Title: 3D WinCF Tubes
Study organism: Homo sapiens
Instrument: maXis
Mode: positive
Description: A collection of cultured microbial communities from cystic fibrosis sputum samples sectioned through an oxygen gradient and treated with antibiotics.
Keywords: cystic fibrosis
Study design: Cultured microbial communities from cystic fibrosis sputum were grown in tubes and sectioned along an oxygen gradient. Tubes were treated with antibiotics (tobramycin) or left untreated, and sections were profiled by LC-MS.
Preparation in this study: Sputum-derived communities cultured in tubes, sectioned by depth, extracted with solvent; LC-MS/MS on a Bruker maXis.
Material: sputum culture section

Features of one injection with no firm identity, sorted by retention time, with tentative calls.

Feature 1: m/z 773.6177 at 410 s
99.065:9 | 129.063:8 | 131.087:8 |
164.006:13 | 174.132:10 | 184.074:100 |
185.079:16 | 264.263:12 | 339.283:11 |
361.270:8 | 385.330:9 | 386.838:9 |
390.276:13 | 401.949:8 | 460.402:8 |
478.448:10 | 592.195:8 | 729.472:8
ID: A weak lead: PC O-36:2, C44H86NO7P, [M+H]+. What was isolated is the M+1 isotope of that ion. Confidence 0.58.

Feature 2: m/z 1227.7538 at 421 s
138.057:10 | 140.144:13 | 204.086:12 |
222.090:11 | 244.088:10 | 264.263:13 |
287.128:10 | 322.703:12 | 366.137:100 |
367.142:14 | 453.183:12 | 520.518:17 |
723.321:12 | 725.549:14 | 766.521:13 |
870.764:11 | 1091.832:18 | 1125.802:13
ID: Best ion formula, uncertain: C60H111N2O23+. Confidence 0.64.
Chance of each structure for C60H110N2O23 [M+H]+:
Gb4Cer d18:1/16:0, CCCCCCCCCCCCCC=CC(O)C(COC1OC(CO)C(OC2OC(CO)C(OC3OC(CO)C(O)C(OC4OC(CO)C(O)C(O)C4NC(C)=O)C3O)C(O)C2O)C(O)C1O)NC(=O)CCCCCCCCCCCCCCC (19%)
GA1 d18:1/16:0, CCCCCCCCCCCCCC=CC(O)C(COC1OC(CO)C(OC2OC(CO)C(OC3OC(CO)C(O)C(OC4OC(CO)C(O)C(O)C4O)C3NC(C)=O)C(O)C2O)C(O)C1O)NC(=O)CCCCCCCCCCCCCCC (9%)
GA1 d18:0/32:6, CCCCCCCCCC=CCCCCC(=O)NC(COC1OC(CO)C(OC2OC(CO)C(OC3OC(CO)C(O)C(OC4OC(CO)C(O)C(O)C4O)C3NC(C)=O)C(O)C2O)C(O)C1O)C(O)CCCCCCCCCCCCCCC (4%)
iGb4Cer d18:1/16:0, CCCCCCCCCCCCCC=CC(O)C(COC1OC(CO)C(OC2OC(CO)C(O)C(OC3OC(CO)C(O)C(OC4OC(CO)C(O)C(O)C4NC(C)=O)C3O)C2O)C(O)C1O)NC(=O)CCCCCCCCCCCCCCC (4%)
GA1 d20:0/14:1, CCCCC=CCCCCCCCC(=O)NC(COC1OC(CO)C(OC2OC(CO)C(OC3OC(CO)C(O)C(OC4OC(CO)C(O)C(O)C4O)C3NC(C)=O)C(O)C2O)C(O)C1O)C(O)CCCCCCCCCCCCCCCCC (3%)
none of these (61%)
Annotated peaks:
m/z 366.137 C14H24NO10+
m/z 287.128 C17H19O4+
m/z 222.090 C15H12NO+
m/z 204.086 C8H14NO5+
m/z 140.144 C9H18N+

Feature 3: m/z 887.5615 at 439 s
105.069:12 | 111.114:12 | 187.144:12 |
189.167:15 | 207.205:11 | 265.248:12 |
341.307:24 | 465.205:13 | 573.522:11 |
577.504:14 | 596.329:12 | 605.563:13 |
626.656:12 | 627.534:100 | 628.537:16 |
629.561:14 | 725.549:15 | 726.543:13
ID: Likely the lipid PI 38:4 (C47H83O13P, [M+H]+). Confidence 0.74.
Annotated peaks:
m/z 627.534 C41H71O4+
m/z 573.522 C38H69O3+
m/z 341.307 C21H41O3+
m/z 105.069 C8H9+

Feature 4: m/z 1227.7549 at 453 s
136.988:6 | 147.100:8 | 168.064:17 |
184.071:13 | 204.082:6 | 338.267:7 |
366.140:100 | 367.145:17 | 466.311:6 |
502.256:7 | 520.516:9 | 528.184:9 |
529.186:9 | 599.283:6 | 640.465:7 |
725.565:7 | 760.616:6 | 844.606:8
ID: Likely formula C60H110N2O23 ([M+H]+, ion C60H111N2O23+). Confidence 0.74.
Chance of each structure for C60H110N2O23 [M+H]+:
Gb4Cer d18:1/16:0, CCCCCCCCCCCCCC=CC(O)C(COC1OC(CO)C(OC2OC(CO)C(OC3OC(CO)C(O)C(OC4OC(CO)C(O)C(O)C4NC(C)=O)C3O)C(O)C2O)C(O)C1O)NC(=O)CCCCCCCCCCCCCCC (13%)
GA1 d18:1/16:0, CCCCCCCCCCCCCC=CC(O)C(COC1OC(CO)C(OC2OC(CO)C(OC3OC(CO)C(O)C(OC4OC(CO)C(O)C(O)C4O)C3NC(C)=O)C(O)C2O)C(O)C1O)NC(=O)CCCCCCCCCCCCCCC (11%)
CCCCCCCCCCCCCC=CC(O)C(COC1OC(CO)C(OC2OC(CO)C(O)C(OC3OC(CO)C(OC4OC(CO)C(O)C(O)C4O)C(O)C3NC(C)=O)C2O)C(O)C1O)NC(=O)CCCCCCCCCCCCCCC (5%)
GA1 d18:0/28:5, CCCCCCC=CCCCCCCCC(=O)NC(COC1OC(CO)C(OC2OC(CO)C(OC3OC(CO)C(O)C(OC4OC(CO)C(O)C(O)C4O)C3NC(C)=O)C(O)C2O)C(O)C1O)C(O)CCCCCCCCCCCCCCC (5%)
GA1 d20:0/14:1, CCCCC=CCCCCCCCC(=O)NC(COC1OC(CO)C(OC2OC(CO)C(OC3OC(CO)C(O)C(OC4OC(CO)C(O)C(O)C4O)C3NC(C)=O)C(O)C2O)C(O)C1O)C(O)CCCCCCCCCCCCCCCCC (4%)
none of these (62%)
Annotated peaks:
m/z 844.606 C46H86NO12+
m/z 725.565 C41H77N2O8+
m/z 502.256 C31H36NO5+
m/z 366.140 C14H24NO10+
m/z 338.267 C20H36NO3+
m/z 204.082 C15H10N+
m/z 168.064 C8H10NO3+
m/z 147.100 C7H15O3+

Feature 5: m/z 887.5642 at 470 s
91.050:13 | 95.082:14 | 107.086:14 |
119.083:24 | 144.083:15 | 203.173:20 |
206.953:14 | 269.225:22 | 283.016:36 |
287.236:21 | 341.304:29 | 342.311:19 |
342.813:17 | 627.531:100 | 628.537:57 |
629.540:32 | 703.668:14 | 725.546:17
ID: Likely the lipid PI 38:4 (C47H83O13P, [M+H]+). Confidence 0.74.
Annotated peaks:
m/z 725.546 C42H78O7P+
m/z 627.531 C41H71O4+
m/z 341.304 C21H41O3+
m/z 287.236 C20H31O+
m/z 283.016 C15H8O4P+
m/z 269.225 C20H29+
m/z 206.953 CH4O10P+
m/z 107.086 C8H11+

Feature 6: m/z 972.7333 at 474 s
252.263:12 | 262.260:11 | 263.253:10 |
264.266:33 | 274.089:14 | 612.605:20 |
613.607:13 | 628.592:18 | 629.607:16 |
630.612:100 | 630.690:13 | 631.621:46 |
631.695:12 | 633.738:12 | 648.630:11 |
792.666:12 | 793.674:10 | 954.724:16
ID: Likely formula C54H101NO13 ([M+H]+, ion C54H102NO13+). Class: Sphingolipids. Confidence 0.96.
Annotated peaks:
m/z 954.724 C54H100NO12+ (loss of H2O)
m/z 792.666 C48H90NO7+
m/z 648.630 C42H82NO3+
m/z 630.690 C44H88N+
m/z 630.612 C42H80NO2+
m/z 629.607 C39H81O5+
m/z 613.607 C39H81O4+
m/z 612.605 C42H78NO+
m/z 274.089 C11H16NO7+
m/z 264.266 C18H34N+

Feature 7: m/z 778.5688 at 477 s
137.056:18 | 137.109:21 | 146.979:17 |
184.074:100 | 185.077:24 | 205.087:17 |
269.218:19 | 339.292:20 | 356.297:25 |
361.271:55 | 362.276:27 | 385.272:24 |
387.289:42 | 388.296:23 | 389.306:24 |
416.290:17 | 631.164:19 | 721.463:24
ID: Best ion formula, uncertain: C45H81NO7P+.
Annotated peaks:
m/z 389.306 C25H41O3+
m/z 387.289 C25H39O3+
m/z 361.271 C23H37O3+

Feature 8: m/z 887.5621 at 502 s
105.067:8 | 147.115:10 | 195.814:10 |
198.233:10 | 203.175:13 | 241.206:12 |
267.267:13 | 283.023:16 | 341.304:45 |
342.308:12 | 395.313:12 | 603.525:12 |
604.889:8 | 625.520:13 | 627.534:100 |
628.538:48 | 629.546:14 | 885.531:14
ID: Likely formula C47H83O13P ([M+H]+, ion C47H84O13P+). Class: Glycerophospholipids. Confidence 0.74.
Annotated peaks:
m/z 629.546 C41H73O4+
m/z 627.534 C41H71O4+
m/z 395.313 C24H43O4+
m/z 341.304 C21H41O3+
m/z 267.267 C18H35O+
m/z 147.115 C11H15+

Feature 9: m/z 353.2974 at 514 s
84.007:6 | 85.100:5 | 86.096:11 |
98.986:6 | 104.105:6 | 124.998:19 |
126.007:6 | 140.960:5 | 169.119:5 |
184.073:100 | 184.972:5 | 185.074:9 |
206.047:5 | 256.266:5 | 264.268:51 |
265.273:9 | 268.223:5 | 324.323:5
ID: Low-mass fragments fit 104.105 C5H14NO+, 86.096 C5H12N+, 84.007 C3H2NO2+. No confident formula. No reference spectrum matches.

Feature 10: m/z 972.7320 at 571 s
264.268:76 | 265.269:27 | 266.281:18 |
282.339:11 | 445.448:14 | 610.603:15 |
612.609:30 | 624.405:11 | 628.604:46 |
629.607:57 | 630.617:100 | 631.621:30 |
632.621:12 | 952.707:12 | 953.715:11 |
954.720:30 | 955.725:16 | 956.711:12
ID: Likely formula C54H101NO13 ([M+H]+, ion C54H102NO13+). Confidence 0.97.
Annotated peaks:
m/z 954.720 C54H100NO12+ (loss of H2O)
m/z 630.617 C42H80NO2+
m/z 629.607 C39H81O5+
m/z 628.604 C42H78NO2+
m/z 612.609 C42H78NO+
m/z 266.281 C18H36N+
m/z 264.268 C18H34N+

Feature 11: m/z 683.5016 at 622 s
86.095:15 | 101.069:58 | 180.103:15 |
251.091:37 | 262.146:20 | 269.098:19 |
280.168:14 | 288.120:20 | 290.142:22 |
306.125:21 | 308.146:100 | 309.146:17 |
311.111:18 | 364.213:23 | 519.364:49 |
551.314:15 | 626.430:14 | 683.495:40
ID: Low-mass fragments fit 86.095 C5H12N+. No confident formula. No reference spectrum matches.

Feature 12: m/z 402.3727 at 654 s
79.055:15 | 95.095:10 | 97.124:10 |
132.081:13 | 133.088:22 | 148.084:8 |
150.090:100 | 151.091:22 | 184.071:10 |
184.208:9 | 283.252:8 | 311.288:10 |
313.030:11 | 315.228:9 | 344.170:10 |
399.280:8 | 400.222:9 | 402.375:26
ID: Low-mass fragments fit 132.081 C9H10N+, 79.055 C6H7+. Ranked ion formulas (unconfirmed): C27H48NO+, score 0.37. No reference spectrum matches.

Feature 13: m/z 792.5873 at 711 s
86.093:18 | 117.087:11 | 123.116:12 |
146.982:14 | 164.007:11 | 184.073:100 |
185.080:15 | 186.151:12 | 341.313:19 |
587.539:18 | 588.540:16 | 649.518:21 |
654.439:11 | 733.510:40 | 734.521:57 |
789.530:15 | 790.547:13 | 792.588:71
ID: Likely the lipid PC O-38:6 (C46H82NO7P, [M+H]+). Confidence 0.74.
Annotated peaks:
m/z 792.588 C46H83NO7P+ precursor
m/z 733.510 C43H74O7P+ (loss of C3H9N)
m/z 587.539 C39H71O3+
m/z 185.080 C9H13O4+
m/z 123.116 C9H15+

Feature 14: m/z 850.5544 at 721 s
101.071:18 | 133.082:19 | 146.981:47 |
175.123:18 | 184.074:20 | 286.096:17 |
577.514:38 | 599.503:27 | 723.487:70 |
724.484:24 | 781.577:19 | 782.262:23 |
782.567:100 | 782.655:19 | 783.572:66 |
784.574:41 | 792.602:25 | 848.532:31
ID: Low-mass fragments fit 101.071 C4H9N2O+. No confident formula. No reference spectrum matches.

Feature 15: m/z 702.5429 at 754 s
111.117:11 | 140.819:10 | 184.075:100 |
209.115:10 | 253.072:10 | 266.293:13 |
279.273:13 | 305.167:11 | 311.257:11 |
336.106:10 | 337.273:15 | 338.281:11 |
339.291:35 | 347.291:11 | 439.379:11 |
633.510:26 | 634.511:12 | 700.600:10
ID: Best ion formula, uncertain: C39H77NO7P+.
Annotated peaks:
m/z 439.379 C27H51O4+
m/z 347.291 C23H39O2+
m/z 337.273 C21H37O3+
m/z 311.257 C19H35O3+
m/z 209.115 C12H17O3+
m/z 111.117 C8H15+

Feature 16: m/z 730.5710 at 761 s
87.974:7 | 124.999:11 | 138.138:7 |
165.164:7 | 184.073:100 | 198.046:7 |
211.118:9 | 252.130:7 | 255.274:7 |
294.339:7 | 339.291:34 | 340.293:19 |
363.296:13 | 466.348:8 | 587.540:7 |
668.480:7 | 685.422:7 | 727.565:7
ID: Best ion formula, uncertain: C41H81NO7P+. Class: Glycerophospholipids. Confidence 0.74.
Annotated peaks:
m/z 587.540 C39H71O3+
m/z 165.164 C12H21+
m/z 124.999 C2H6O4P+

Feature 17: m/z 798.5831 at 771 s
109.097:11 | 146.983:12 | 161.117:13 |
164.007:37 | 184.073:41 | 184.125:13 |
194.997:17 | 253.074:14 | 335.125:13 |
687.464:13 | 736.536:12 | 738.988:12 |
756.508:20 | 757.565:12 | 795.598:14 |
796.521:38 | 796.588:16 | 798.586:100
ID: No confident formula. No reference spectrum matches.

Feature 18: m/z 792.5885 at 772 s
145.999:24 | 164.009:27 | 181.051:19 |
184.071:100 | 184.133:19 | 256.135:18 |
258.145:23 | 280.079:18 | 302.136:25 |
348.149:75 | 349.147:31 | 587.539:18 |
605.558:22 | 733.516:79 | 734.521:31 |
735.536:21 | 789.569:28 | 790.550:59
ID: A weak lead: PC O-38:6, C46H82NO7P, [M+H]+. Confidence 0.57.
Annotated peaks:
m/z 735.536 C43H76O7P+ (loss of C3H7N)
m/z 733.516 C43H74O7P+ (loss of C3H9N)
m/z 605.558 C36H78O4P+
m/z 587.539 C39H71O3+
m/z 258.145 C9H25NO5P+
m/z 184.133 C10H18NO2+
m/z 164.009 C4H7NO4P+
m/z 145.999 C4H5NO3P+

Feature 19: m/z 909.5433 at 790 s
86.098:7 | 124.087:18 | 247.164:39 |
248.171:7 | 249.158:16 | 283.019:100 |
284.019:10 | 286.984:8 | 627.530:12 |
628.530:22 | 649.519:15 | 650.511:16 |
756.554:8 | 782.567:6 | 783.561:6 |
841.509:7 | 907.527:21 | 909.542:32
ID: Likely formula C47H83O13P ([M+Na]+, ion C47H83NaO13P+). Confidence 0.74.
Annotated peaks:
m/z 909.542 C47H83NaO13P+ precursor
m/z 247.164 C14H24NaO2+
